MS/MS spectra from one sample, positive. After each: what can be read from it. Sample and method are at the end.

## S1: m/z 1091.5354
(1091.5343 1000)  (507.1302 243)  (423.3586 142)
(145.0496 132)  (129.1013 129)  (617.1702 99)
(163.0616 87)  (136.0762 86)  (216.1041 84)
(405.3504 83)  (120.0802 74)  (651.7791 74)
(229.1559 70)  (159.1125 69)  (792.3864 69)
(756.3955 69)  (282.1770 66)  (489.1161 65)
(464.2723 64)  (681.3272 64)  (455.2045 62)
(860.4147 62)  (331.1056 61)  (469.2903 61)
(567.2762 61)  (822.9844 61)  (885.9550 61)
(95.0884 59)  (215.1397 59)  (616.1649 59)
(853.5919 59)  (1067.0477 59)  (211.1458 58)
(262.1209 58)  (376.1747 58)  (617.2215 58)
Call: Low-mass fragments fit 136.0762 C8H10NO+, 120.0802 C8H10N+. Often a marker: 136.0762 (tyrosine immonium), 120.0802 (phenylalanine immonium); isomers are possible. No confident formula. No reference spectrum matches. Eluted at 439 s.

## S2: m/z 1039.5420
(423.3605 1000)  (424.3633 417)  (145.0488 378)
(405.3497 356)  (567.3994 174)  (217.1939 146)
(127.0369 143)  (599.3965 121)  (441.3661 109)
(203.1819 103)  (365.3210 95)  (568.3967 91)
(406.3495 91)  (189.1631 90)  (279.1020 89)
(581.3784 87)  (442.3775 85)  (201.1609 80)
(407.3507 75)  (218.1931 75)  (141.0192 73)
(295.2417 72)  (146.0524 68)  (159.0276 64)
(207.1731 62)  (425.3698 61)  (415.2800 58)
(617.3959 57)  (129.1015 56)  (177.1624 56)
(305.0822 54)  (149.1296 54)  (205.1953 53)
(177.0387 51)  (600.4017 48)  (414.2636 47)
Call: [M+H]+ of C53H82O20; probably 3-Rha(1-2)Ara(1-2)GluA-22-DDMP Soyasaponenol B (NMR), CC1=C(O)C(=O)CC(OC2CC(C)(C)CC3C4=CCC5C6(C)CCC(OC7OC(C(=O)O)C(O)C(O)C7OC7OCC(O)C(O)C7OC7OC(C)C(O)C(O)C7O)C(C)(CO)C6CCC5(C)C4(C)CCC23C)O1 or a near isomer. Eluted at 446 s.
Peak assignments: m/z 599.3965 C29H59O12+; m/z 581.3784 C36H53O6+; m/z 423.3605 C30H47O+; m/z 415.2800 C26H39O4+; m/z 407.3507 C26H47O3+; m/z 405.3497 C30H45+; m/z 365.3210 C27H41+; m/z 295.2417 C22H31+; m/z 279.1020 C18H15O3+; m/z 217.1939 C16H25+; m/z 207.1731 C14H23O+; m/z 205.1953 C15H25+; m/z 189.1631 C14H21+; m/z 177.1624 C13H21+; m/z 177.0387 C6H9O6+; m/z 159.0276 C6H7O5+; m/z 145.0488 C6H9O4+
Candidates for C53H82O20 [M+H]+, with the chance of each: 3-Rha(1-2)Ara(1-2)GluA-22-DDMP Soyasaponenol B (NMR), CC1=C(O)C(=O)CC(OC2CC(C)(C)CC3C4=CCC5C6(C)CCC(OC7OC(C(=O)O)C(O)C(O)C7OC7OCC(O)C(O)C7OC7OC(C)C(O)C(O)C7O)C(C)(CO)C6CCC5(C)C4(C)CCC23C)O1: 0.78; something else: 0.22

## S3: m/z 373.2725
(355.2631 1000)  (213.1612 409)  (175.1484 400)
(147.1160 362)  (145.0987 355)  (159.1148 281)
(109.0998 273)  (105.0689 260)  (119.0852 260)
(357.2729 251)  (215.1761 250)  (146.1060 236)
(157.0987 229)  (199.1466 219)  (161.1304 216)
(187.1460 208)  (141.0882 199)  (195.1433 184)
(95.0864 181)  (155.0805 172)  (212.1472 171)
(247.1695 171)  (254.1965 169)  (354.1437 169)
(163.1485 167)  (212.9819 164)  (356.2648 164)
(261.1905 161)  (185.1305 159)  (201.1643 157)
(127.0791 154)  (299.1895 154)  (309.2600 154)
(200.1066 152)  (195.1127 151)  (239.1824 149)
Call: Composition C24H37O3+; not identified further. Much of the strong signal is not assigned to this ion. Eluted at 447 s.

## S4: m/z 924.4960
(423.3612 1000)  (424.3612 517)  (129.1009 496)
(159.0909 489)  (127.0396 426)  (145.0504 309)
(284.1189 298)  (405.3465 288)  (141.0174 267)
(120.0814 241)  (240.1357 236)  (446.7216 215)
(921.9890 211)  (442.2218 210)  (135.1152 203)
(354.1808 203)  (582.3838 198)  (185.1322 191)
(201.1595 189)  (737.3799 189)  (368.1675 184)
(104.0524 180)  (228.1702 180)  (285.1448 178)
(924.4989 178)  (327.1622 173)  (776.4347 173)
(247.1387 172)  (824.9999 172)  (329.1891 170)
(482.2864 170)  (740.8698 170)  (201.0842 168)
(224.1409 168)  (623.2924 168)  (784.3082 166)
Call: Low-mass fragments fit 159.0909 C10H11N2+, 120.0814 C8H10N+. Often a marker: 159.0909 (tryptophan immonium), 120.0814 (phenylalanine immonium); isomers are possible. No confident formula. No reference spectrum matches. Eluted at 453 s.

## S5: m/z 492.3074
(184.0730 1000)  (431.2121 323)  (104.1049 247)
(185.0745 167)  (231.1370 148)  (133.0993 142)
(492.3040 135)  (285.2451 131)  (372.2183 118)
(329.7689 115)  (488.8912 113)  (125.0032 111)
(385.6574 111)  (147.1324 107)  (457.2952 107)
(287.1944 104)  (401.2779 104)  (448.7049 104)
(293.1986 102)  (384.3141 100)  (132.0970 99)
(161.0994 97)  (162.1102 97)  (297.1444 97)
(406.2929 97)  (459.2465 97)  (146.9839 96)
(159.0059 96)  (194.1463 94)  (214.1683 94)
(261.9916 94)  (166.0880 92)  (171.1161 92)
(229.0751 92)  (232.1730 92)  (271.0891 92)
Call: A weak lead: LPC 16:2, C24H46NO7P, [M+H]+. Eluted at 467 s.

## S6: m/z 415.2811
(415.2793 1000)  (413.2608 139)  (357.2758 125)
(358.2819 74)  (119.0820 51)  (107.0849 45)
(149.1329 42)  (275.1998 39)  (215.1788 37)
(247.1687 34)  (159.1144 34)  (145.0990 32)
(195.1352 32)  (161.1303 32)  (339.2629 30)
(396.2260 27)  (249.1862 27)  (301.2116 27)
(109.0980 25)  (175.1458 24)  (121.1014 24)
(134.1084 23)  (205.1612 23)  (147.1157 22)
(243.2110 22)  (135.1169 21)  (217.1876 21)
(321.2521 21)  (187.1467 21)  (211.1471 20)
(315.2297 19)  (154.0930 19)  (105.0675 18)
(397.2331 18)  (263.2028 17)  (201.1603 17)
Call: Composition C24H40NaO4+; not identified further. Likely class: Steroids and steroid derivatives. Eluted at 475 s.
Peak assignments: m/z 415.2793 precursor; m/z 339.2629 C22H36NaO+ (C2H4O3 lost); m/z 301.2116 C18H30NaO2+; m/z 275.1998 C18H27O2+; m/z 247.1687 C16H23O2+; m/z 243.2110 C18H27+; m/z 215.1788 C16H23+; m/z 211.1471 C16H19+; m/z 195.1352 C10H20NaO2+; m/z 187.1467 C14H19+; m/z 149.1329 C11H17+; m/z 147.1157 C11H15+; m/z 135.1169 C10H15+; m/z 134.1084 C10H14+•; m/z 121.1014 C9H13+; m/z 107.0849 C8H11+

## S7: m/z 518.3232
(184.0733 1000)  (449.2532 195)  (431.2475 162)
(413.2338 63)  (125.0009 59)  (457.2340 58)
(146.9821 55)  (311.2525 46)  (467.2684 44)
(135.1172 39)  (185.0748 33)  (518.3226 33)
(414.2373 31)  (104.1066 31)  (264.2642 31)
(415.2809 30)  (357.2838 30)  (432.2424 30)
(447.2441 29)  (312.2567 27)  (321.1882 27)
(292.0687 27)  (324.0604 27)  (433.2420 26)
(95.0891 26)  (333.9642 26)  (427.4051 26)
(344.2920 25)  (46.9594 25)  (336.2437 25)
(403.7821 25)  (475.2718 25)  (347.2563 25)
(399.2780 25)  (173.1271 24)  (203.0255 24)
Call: Probably LPC 18:3, C26H48NO7P, as [M+H]+. Eluted at 481 s.
Peak assignments: m/z 518.3226 precursor; m/z 184.0733 C5H15NO4P+

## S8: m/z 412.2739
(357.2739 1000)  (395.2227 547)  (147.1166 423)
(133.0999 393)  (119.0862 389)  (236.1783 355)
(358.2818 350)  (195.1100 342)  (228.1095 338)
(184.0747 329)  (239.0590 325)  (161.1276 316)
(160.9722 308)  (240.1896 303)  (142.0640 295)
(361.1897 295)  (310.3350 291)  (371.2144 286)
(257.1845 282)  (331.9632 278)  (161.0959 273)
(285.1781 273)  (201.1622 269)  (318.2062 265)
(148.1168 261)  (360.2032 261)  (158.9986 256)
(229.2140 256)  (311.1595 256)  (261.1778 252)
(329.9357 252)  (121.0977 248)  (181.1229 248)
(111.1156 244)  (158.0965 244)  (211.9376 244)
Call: Low-mass fragments fit 158.0965 C11H12N+, 147.1166 C11H15+, 142.0640 C10H8N+, 119.0862 C9H11+, 111.1156 C8H15+. No confident formula. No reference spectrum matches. Eluted at 481 s.

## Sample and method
Mass spectrometer: maXis
Preparation in this study: Aqueous and organic extraction fractions; LC-MS on a Bruker maXis QTOF.
Sample: run type: pooled QC
Project: Mouse dataset
MassIVE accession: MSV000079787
